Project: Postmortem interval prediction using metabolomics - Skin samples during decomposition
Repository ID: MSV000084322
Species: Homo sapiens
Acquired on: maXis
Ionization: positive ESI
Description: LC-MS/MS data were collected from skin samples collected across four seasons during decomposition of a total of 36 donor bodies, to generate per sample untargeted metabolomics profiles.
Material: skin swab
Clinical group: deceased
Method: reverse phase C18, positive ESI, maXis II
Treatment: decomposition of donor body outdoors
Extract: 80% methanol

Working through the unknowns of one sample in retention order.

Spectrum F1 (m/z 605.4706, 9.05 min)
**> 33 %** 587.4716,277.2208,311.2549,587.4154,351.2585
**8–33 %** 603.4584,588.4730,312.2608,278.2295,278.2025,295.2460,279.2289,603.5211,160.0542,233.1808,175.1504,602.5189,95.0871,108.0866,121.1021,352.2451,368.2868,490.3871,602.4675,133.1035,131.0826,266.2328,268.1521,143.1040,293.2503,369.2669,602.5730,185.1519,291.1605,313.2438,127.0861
Fragments with one fitting formula: 121.1021 C9H13+, 95.0871 C7H11+.

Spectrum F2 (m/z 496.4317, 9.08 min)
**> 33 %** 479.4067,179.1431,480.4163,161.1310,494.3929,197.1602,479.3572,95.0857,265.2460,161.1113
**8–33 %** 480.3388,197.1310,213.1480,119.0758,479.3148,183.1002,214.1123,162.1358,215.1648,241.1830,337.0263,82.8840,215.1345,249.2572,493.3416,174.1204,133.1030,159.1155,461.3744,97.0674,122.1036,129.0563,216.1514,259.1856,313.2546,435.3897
Tentative composition C30H58NO4+. Another ion of the same compound would help confirm this.

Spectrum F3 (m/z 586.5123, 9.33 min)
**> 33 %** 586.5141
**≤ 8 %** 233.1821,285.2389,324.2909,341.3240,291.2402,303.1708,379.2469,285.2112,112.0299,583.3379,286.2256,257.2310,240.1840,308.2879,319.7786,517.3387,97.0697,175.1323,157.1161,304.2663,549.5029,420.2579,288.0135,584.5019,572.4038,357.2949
Tentative composition C38H68NO3+. This scan alone may not settle the call.

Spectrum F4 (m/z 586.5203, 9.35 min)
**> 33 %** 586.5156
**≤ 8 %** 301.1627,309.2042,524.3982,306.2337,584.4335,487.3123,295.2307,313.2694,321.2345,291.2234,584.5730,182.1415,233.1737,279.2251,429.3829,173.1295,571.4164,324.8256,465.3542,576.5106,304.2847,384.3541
Tentative composition C38H68NO3+. This scan alone may not settle the call.
